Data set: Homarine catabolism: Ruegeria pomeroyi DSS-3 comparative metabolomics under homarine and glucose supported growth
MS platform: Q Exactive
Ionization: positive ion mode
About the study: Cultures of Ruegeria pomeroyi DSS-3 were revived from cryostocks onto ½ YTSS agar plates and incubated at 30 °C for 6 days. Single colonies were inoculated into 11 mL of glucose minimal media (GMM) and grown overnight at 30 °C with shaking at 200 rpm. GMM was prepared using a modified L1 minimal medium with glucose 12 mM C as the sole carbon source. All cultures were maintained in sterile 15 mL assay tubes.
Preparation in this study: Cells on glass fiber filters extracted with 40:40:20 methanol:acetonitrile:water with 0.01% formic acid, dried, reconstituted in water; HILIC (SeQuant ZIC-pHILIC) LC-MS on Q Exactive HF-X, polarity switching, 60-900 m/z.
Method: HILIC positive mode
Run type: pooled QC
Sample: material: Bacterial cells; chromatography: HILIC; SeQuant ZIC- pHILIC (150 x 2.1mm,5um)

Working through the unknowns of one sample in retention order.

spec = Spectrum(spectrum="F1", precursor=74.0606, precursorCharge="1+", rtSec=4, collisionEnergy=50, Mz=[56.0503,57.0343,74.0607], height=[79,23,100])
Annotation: Tentative composition C3H8NO+.
Chance of each structure for C3H7NO [M+H]+: 15% 2-aminoprop-2-en-1-ol, C=C(N)CO; 11% N-Methylacetamide, CNC(C)=O; 9% Propanamide, CCC(N)=O; 8% 3-aminoprop-2-en-1-ol, NC=CCO; 7% Aminoacetone, CC(=O)CN; 50% something else
Peak formulas, by exact mass: 74.0607 C3H8NO+ (precursor); 57.0343 C3H5O+ (loss of NH3); 56.0503 C3H6N+ (loss of H2O)

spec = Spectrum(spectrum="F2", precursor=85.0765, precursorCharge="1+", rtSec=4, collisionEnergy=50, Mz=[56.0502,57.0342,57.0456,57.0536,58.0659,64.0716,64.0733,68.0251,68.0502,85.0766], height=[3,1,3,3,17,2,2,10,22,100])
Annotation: Neutral losses: NH3 to 68.0502, HCN to 58.0659, C2H4 to 57.0456. Small ions: 68.0502 C4H6N+.

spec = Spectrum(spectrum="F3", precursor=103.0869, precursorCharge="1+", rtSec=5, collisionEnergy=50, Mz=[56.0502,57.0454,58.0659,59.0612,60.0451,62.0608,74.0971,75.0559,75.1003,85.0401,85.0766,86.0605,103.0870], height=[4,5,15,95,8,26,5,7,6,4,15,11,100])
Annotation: C4H11N2O+; most likely C4H10N2O as [M+H]+. No structure assigned.
Peak formulas, by exact mass: 103.0870 C4H11N2O+ (precursor); 86.0605 C4H8NO+ (loss of NH3); 85.0766 C4H9N2+ (loss of H2O); 75.0559 C2H7N2O+ (loss of C2H4); 62.0608 C2H8NO+ (loss of C2H3N); 60.0451 C2H6NO+ (loss of C2H5N); 59.0612 C2H7N2+ (loss of C2H4O); 58.0659 C3H8N+ (loss of CH3NO); 57.0454 C2H5N2+ (loss of C2H6O); 56.0502 C3H6N+ (loss of CH5NO)

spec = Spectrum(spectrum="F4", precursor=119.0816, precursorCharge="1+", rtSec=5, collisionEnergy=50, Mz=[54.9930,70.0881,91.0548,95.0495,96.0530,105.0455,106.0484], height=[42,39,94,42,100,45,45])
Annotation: Tentative composition C4H11N2O2+. This scan alone may not settle the call. Some main peaks are unassigned, so the spectrum may be mixed.

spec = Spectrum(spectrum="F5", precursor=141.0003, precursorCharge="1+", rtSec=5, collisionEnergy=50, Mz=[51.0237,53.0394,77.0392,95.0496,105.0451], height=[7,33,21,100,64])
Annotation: The ion is C6H5O2S+. Some main peaks are unassigned, so the spectrum may be mixed.

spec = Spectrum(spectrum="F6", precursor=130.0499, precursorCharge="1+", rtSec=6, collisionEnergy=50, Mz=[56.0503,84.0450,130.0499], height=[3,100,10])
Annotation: C5H8NO3+; most likely C5H7NO3 as [M+H]+. No structure assigned.
Chance of each structure for C5H7NO3 [M+H]+: 38% Pyroglutamic acid, O=C1CCC(C(=O)O)N1; 5% 2-methylidene-1,3-oxazolidine-4-carboxylic acid, C=C1NC(C(=O)O)CO1; 4% 4-Oxoproline, O=C1CNC(C(=O)O)C1; 53% something else
Peak formulas, by exact mass: 130.0499 C5H8NO3+ (precursor); 84.0450 C4H6NO+ (loss of CH2O2)

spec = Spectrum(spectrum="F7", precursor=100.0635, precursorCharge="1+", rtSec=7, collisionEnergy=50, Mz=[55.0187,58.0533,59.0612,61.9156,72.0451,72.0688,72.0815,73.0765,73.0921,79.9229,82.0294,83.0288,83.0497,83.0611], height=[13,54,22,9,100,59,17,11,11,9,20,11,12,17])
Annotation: Neutral losses: CO to 72.0688, C2H2O to 58.0533. Small ions: 83.0611 C4H7N2+, 72.0451 C3H6NO+. The spectrum may be mixed.

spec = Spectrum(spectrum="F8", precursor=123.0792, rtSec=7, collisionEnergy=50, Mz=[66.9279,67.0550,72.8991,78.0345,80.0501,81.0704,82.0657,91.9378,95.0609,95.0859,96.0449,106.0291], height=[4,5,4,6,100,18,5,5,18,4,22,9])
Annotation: Small ions: 95.0609 C5H7N2+, 82.0657 C5H8N+, 81.0704 C6H9+, 80.0501 C5H6N+, 78.0345 C5H4N+. The spectrum may be mixed.

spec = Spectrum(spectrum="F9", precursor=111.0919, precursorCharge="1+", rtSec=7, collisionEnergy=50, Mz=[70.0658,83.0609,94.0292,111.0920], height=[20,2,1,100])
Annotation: Tentative composition C6H11N2+.
Peak formulas, by exact mass: 111.0920 C6H11N2+ (precursor); 83.0609 C4H7N2+ (loss of C2H4); 70.0658 C4H8N+ (loss of C2H3N)

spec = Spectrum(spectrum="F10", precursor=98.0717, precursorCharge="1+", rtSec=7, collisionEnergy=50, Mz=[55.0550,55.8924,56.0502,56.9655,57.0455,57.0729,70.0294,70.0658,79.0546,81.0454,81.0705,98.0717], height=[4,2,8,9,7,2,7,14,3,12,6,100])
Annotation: Neutral losses: NH3 to 81.0454. Small ions: 81.0705 C6H9+, 81.0454 C4H5N2+, 70.0658 C4H8N+. Often a marker: 70.0658 (proline immonium); isomers are possible.

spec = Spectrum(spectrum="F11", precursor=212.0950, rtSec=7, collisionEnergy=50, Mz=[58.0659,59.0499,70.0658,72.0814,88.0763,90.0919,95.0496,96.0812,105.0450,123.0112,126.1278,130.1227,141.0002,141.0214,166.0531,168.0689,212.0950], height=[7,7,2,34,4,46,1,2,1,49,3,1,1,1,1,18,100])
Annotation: The ion is C7H18NO4S+. Class: Organic sulfonic acids and derivatives.
Chance of each structure for C7H17NO4S [M+H]+: 30% C[N+](C)(CCO)CCCS(=O)(=O)[O-]; 70% something else
Peak formulas, by exact mass: 212.0950 C7H18NO4S+ (precursor); 168.0689 C5H14NO3S+ (loss of C2H4O); 123.0112 C3H7O3S+ (loss of C4H11NO); 96.0812 C6H10N+; 90.0919 C4H12NO+; 88.0763 C4H10NO+; 72.0814 C4H10N+; 59.0499 C3H7O+; 58.0659 C3H8N+

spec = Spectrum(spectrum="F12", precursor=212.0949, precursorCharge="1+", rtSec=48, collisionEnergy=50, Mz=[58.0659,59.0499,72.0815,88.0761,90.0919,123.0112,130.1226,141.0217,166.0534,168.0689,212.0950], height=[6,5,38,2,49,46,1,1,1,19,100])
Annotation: The ion is C7H18NO4S+. Class: Organic sulfonic acids and derivatives.
Chance of each structure for C7H17NO4S [M+H]+: 30% C[N+](C)(CCO)CCCS(=O)(=O)[O-]; 70% something else
Peak formulas, by exact mass: 212.0950 C7H18NO4S+ (precursor); 168.0689 C5H14NO3S+ (loss of C2H4O); 123.0112 C3H7O3S+ (loss of C4H11NO); 90.0919 C4H12NO+; 88.0761 C4H10NO+; 72.0815 C4H10N+; 59.0499 C3H7O+; 58.0659 C3H8N+

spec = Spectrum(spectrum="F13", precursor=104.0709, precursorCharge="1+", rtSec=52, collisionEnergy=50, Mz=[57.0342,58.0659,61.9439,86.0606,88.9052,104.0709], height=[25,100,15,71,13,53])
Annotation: [M+H]+ of C4H9NO2; a weak lead is 3-aminoisobutanoic acid, CC(CN)C(=O)O or something close to it.
Chance of each structure for C4H9NO2 [M+H]+: 35% 3-aminoisobutanoic acid, CC(CN)C(=O)O; 65% something else
Peak formulas, by exact mass: 104.0709 C4H10NO2+ (precursor); 86.0606 C4H8NO+ (loss of H2O); 58.0659 C3H8N+ (loss of CH2O2); 57.0342 C3H5O+ (loss of CH5NO)

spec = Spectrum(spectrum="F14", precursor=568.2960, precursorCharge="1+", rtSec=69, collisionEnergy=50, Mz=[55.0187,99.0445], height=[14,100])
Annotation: C25H46NO13+; most likely C25H42O13 as [M+NH4]+. No structure assigned.
Peak formulas, by exact mass: 99.0445 C5H7O2+; 55.0187 C3H3O+

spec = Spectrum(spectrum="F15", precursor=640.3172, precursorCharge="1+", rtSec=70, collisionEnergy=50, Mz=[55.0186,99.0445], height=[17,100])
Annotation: Tentative composition C28H50NO15+. This scan alone may not settle the call.
Peak formulas, by exact mass: 99.0445 C5H7O2+; 55.0186 C3H3O+

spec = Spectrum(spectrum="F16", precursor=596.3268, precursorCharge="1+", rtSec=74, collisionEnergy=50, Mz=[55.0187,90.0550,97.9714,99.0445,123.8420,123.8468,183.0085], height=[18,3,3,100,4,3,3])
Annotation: Candidate ion formulas, none certain: C27H50NO13+ (59% of fragment height). Top candidate: [M+NH4]+ of C27H46O13. If C27H50NO13+: fragments: 99.0445 C5H7O2+, 55.0187 C3H3O+.

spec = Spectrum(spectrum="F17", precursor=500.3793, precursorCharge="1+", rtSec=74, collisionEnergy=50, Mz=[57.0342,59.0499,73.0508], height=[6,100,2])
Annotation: [M+NH4]+ of C24H50O9; best candidate, uncertain: PPG (8), CC(O)COC(C)COC(C)COC(C)COC(C)COC(C)COC(C)COC(C)CO. Class: Organooxygen compounds. This scan alone may not settle the call.
Chance of each structure for C24H50O9 [M+NH4]+: 67% PPG (8), CC(O)COC(C)COC(C)COC(C)COC(C)COC(C)COC(C)COC(C)CO; 5% CC(O)COC(C)COC(C)COC(C)COCC(C)OCC(C)OCC(C)OCC(C)O; 28% something else
Peak formulas, by exact mass: 59.0499 C3H7O+; 57.0342 C3H5O+

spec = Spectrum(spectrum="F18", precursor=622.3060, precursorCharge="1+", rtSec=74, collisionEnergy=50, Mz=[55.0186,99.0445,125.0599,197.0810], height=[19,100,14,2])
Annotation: [2M+NH4]+ of C14H22O7; best candidate, uncertain: Tetraethylene glycol diacrylate, C=CC(=O)OCCOCCOCCOCCOC(=O)C=C. Another ion of the same compound would help confirm this.
Peak formulas, by exact mass: 125.0599 C7H9O2+; 99.0445 C5H7O2+; 55.0186 C3H3O+

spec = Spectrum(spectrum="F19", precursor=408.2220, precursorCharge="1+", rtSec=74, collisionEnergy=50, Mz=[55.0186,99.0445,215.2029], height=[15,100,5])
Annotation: [M+NH4]+ of C18H30O9; best candidate, uncertain: C=CC(=O)OCCOCCOCCOCCOCCOCCOC(=O)C=C.
Chance of each structure for C18H30O9 [M+NH4]+: 63% C=CC(=O)OCCOCCOCCOCCOCCOCCOC(=O)C=C; 5% C=CC(=O)OC(C)OCCOCCOCCOCCOC(C)OC(=O)C=C; 32% something else
Peak formulas, by exact mass: 99.0445 C5H7O2+; 55.0186 C3H3O+

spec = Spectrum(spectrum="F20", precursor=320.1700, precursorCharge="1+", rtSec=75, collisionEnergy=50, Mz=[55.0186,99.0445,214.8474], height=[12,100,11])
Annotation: [M+NH4]+ of C14H22O7; best candidate, uncertain: Tetraethylene glycol diacrylate, C=CC(=O)OCCOCCOCCOCCOC(=O)C=C.
Chance of each structure for C14H22O7 [M+NH4]+: 66% Tetraethylene glycol diacrylate, C=CC(=O)OCCOCCOCCOCCOC(=O)C=C; 3% C=CC(=O)OCCOCCOC(C)OCCOC(=O)C=C; 31% something else
Peak formulas, by exact mass: 99.0445 C5H7O2+; 55.0186 C3H3O+

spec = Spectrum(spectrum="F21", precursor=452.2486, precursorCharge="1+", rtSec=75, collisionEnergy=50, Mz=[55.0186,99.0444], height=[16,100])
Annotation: C20H38NO10+; most likely C20H34O10 as [M+NH4]+. No structure assigned.
Chance of each structure for C20H34O10 [M+NH4]+: 36% C=CC(=O)OCCOCCOCCOCCOCCOCCOCCOC(=O)C=C; 4% C=CC(=O)OC(C)OCCOCCOCCOCCOCCOC(C)OC(=O)C=C; 60% something else
Peak formulas, by exact mass: 99.0444 C5H7O2+; 55.0186 C3H3O+

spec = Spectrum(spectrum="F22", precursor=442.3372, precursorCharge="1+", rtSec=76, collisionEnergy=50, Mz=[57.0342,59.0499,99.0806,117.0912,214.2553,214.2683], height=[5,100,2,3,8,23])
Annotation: [M+NH4]+ of C21H44O8, probably PPG (7), CC(O)COC(C)COC(C)COC(C)COC(C)COC(C)COC(C)CO. This scan alone may not settle the call.
Chance of each structure for C21H44O8 [M+NH4]+: 80% PPG (7), CC(O)COC(C)COC(C)COC(C)COC(C)COC(C)COC(C)CO; 3% CC(O)COCC(C)OCC(C)OCC(C)OCC(C)OCC(C)OCC(C)O; 17% something else
Peak formulas, by exact mass: 59.0499 C3H7O+; 57.0342 C3H5O+

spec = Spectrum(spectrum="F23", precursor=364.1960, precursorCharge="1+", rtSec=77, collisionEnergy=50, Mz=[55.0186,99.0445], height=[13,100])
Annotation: [M+NH4]+ of C16H26O8, probably C=CC(=O)OCCOCCOCCOCCOCCOC(=O)C=C.
Chance of each structure for C16H26O8 [M+NH4]+: 77% C=CC(=O)OCCOCCOCCOCCOCCOC(=O)C=C; 23% something else
Peak formulas, by exact mass: 99.0445 C5H7O2+ (piece *CCOC(=O)C=C); 55.0186 C3H3O+

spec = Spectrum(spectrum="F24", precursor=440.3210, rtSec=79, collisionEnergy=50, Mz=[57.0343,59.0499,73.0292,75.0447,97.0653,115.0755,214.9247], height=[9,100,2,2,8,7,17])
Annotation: Tentative composition C21H46NO8+.
Peak formulas, by exact mass: 115.0755 C6H11O2+; 97.0653 C6H9O+; 59.0499 C3H7O+; 57.0343 C3H5O+

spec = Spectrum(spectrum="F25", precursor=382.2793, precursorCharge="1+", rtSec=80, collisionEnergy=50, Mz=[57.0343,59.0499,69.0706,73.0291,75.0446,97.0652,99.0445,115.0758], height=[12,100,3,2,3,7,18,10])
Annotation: C18H40NO7+; most likely C18H36O7 as [M+NH4]+. No structure assigned.
Peak formulas, by exact mass: 115.0758 C6H11O2+; 99.0445 C5H7O2+; 97.0652 C6H9O+; 59.0499 C3H7O+; 57.0343 C3H5O+
